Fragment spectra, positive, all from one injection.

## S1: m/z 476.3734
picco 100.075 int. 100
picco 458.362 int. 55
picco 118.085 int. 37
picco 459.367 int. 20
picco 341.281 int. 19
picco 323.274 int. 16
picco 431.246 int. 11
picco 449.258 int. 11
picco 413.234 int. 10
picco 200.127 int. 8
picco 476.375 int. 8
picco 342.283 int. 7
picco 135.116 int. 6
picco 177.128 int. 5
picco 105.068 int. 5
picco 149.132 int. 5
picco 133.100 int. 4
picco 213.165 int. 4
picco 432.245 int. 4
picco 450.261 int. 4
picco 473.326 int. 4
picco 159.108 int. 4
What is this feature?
Ranked ion formulas (unconfirmed): C26H54NO4S+ 0.17. Neutral losses: H2O to 458.362. Low-mass fragments fit 135.116 C10H15+, 118.085 C5H12NO2+. Eluted at 6.3 min.

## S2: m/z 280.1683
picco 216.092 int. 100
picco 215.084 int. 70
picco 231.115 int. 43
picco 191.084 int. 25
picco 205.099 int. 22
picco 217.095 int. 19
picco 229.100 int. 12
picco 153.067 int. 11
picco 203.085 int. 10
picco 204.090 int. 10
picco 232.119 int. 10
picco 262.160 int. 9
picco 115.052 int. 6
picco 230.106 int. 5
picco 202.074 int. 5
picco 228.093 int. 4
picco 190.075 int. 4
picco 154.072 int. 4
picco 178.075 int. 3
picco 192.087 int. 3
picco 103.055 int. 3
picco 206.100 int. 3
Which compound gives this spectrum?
Ranked ion formulas (unconfirmed): C19H22NO+ 0.91. Top candidate: [M+H]+ of C19H21NO. Assuming C19H22NO+: peaks explained: 231.115 C18H15+, 205.099 C16H13+, 203.085 C16H11+, 191.084 C15H11+. Eluted at 3.5 min.

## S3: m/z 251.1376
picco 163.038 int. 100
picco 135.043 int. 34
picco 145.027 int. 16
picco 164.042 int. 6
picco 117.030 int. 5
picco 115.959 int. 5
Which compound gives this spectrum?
Likely Caffeoyl putrescin, NCCCCNC(=O)C=Cc1ccc(O)c(O)c1 (C13H18N2O3, [M+H]+). Class: Cinnamic acids and derivatives. Eluted at 0.7 min.
Candidates for C13H18N2O3 [M+H]+, with the chance of each: Caffeoyl putrescin, NCCCCNC(=O)C=Cc1ccc(O)c(O)c1 (0.88); none of these (0.12)
Fragment ions: m/z 163.038 C9H7O3+ caffeoyl acylium; m/z 135.043 C8H7O2+

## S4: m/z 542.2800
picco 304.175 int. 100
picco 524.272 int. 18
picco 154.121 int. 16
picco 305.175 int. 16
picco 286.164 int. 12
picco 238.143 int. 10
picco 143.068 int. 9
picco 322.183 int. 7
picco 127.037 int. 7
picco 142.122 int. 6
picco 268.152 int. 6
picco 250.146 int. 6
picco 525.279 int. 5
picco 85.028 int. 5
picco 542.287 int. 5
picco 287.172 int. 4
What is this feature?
Ranked ion formulas (unconfirmed): C27H41N3NaO7+ 0.10. Low-mass fragments fit 142.122 C8H16NO+. Eluted at 2.3 min.

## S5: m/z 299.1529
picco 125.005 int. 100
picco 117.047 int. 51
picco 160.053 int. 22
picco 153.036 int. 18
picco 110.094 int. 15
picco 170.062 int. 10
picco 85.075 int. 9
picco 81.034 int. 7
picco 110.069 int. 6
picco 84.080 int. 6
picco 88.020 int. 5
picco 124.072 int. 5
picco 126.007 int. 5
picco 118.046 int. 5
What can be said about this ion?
C13H23N4O2S+; most likely C13H22N4O2S as [M+H]+. No structure assigned. Class: Organonitrogen compounds. Eluted at 0.4 min.
Fragment ions: m/z 170.062 C8H12NOS+; m/z 160.053 C5H10N3OS+; m/z 153.036 C8H9OS+; m/z 125.005 C6H5OS+; m/z 117.047 C4H9N2S+; m/z 88.020 C3H6NS+; m/z 85.075 C4H9N2+; m/z 84.080 C5H10N+; m/z 81.034 C5H5O+

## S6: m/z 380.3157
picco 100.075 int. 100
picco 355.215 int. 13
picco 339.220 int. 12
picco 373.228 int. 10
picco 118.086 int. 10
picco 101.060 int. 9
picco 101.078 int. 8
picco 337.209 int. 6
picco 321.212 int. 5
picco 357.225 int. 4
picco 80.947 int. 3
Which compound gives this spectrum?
Ranked ion formulas (unconfirmed): C23H42NO3+ 0.69. Top candidate: [M+H]+ of C23H41NO3. Assuming C23H42NO3+: main product ions: 118.086 C5H12NO2+, 101.060 C5H9O2+, 100.075 C5H10NO+. Eluted at 7.4 min.

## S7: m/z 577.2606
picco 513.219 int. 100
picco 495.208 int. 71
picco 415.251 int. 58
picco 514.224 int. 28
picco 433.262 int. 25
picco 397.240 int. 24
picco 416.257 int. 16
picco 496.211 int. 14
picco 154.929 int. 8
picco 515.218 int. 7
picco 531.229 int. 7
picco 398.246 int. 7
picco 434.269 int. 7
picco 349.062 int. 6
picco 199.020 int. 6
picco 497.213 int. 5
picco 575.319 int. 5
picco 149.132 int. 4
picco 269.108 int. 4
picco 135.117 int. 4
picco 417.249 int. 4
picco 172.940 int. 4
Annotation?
Best ion formula, uncertain: C33H36FN2O6+. What was isolated is the M+2 isotope of that ion. Eluted at 5.7 min.

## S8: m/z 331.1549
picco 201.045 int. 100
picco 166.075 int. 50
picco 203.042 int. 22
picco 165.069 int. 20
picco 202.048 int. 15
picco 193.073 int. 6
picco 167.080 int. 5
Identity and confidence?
Likely 2-[4-[(4-chlorophenyl)-phenylmethyl]piperazin-1-yl]ethanol, OCCN1CCN(C(c2ccccc2)c2ccc(Cl)cc2)CC1 (C19H23ClN2O, [M+H]+). Class: Benzene and substituted derivatives. Eluted at 4.5 min.
Candidates for C19H23ClN2O [M+H]+, with the chance of each: 2-[4-[(4-chlorophenyl)-phenylmethyl]piperazin-1-yl]ethanol, OCCN1CCN(C(c2ccccc2)c2ccc(Cl)cc2)CC1 (0.74); none of these (0.26)
Fragment ions: m/z 201.045 C13H10Cl+; m/z 166.075 C13H10+•; m/z 165.069 C13H9+

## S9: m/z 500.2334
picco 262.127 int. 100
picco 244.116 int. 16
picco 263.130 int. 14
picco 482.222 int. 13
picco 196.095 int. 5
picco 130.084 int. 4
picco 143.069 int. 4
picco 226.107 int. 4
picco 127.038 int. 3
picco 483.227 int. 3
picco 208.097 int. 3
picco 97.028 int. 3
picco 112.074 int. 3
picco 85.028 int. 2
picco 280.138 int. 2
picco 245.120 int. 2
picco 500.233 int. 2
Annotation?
C20H38NO13+; most likely C20H37NO13 as [M+H]+. No structure assigned. This scan alone may not settle the call. Eluted at 0.3 min.
Fragment ions: m/z 500.233 C20H38NO13+ (precursor); m/z 482.222 C20H36NO12+; m/z 262.127 C11H20NO6+; m/z 244.116 C11H18NO5+; m/z 226.107 C11H16NO4+; m/z 196.095 C10H14NO3+; m/z 143.069 C7H11O3+; m/z 130.084 C6H12NO2+

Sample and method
Species: Homo sapiens
MS platform: impact
Study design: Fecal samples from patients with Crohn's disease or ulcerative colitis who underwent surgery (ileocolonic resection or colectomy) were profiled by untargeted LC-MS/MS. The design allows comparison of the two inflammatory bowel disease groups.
Material: feces
Treatment: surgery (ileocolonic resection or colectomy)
Clinical group: ulcerative colitis
Project: SEED Grants - IBD Fecal
